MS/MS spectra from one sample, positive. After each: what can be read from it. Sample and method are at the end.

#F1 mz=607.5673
strong (>30%): 607.567 [precursor]
medium (5-30%): 95.086 [C7H11+] 97.101 [C7H13+] 109.101 [C8H13+] 111.117 [C8H15+] 123.117 [C9H15+] 137.133 [C10H17+] 267.269 [C18H35O+]
weak (<5%): 99.081 125.133 [C9H17+] 151.149 [C11H19+] 165.164 [C12H21+] 179.180 193.195 239.238 249.258 [C18H33+] 268.273 285.280 495.268 551.330
Call: The ion is C39H75O4+. Likely class: Glycerolipids. Confidence 1.00. tR 25.1 min.

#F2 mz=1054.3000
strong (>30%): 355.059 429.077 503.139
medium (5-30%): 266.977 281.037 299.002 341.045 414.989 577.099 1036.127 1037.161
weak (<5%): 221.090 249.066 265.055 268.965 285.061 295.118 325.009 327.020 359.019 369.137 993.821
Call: Reads as siloxane background ion. A better scan would help confirm this. Confidence 0.93. tR 25.2 min.

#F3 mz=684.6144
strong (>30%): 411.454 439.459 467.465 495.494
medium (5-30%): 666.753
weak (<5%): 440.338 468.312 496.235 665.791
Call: The ion is C41H82NO6+. A better scan would help confirm this. tR 25.2 min.

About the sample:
Organism: Homo sapiens
Instrument: LTQ Velos ETD
Study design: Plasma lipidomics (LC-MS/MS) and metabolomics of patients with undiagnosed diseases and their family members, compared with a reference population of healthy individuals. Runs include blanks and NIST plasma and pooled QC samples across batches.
This injection: material: blood plasma; method: LC-MS/MS lipidomics, positive mode
Data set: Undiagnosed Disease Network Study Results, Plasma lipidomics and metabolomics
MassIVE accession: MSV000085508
